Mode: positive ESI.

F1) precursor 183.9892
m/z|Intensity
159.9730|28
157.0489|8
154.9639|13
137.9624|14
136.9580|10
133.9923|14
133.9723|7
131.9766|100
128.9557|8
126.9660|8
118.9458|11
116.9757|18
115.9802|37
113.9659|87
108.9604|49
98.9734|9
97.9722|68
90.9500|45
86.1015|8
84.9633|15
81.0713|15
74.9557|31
Reads as inorganic or metal-containing ion. Retention 9.4 min.

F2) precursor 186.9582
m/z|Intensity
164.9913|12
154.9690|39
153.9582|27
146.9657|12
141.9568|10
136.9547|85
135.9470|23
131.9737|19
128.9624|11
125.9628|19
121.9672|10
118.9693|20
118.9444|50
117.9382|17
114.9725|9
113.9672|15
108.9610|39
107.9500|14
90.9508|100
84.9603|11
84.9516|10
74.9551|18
Reads as inorganic or metal-containing ion. Retention 9.4 min.

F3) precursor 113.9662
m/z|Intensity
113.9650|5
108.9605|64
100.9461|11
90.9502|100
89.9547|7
Probably not a sample metabolite as such: iron adduct ion, FeC2H4NO+. Retention 9.5 min.

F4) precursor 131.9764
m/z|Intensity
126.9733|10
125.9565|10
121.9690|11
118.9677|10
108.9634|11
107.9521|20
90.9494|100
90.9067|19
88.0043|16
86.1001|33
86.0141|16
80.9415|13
Reads as inorganic or metal-containing ion. This scan alone may not settle the call. Retention 9.5 min.

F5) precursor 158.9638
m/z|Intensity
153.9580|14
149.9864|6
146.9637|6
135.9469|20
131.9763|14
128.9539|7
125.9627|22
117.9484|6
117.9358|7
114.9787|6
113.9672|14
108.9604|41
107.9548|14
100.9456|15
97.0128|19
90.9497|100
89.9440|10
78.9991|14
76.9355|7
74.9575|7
Reads as inorganic or metal-containing ion. Retention 9.6 min.

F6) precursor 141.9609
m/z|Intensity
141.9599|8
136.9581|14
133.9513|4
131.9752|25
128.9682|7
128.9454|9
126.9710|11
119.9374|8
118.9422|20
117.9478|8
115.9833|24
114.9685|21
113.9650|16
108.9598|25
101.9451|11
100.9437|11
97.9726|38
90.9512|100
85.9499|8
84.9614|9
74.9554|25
Reads as inorganic or metal-containing ion. Retention 9.7 min.

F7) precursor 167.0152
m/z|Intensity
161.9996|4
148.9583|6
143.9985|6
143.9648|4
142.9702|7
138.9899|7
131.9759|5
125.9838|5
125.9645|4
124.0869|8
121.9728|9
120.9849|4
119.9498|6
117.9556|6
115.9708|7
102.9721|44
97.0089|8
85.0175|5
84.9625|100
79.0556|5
Reads as inorganic or metal-containing ion. This scan alone may not settle the call. Retention 9.7 min.

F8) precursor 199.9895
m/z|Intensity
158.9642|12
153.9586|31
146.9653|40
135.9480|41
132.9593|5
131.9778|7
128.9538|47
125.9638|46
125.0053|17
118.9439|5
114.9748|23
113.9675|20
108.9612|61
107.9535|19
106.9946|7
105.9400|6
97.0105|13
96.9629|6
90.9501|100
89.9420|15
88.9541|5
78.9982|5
Reads as inorganic or metal-containing ion. Retention 9.7 min.

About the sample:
Acquired on: maXis
This injection: run type: pooled QC
Project: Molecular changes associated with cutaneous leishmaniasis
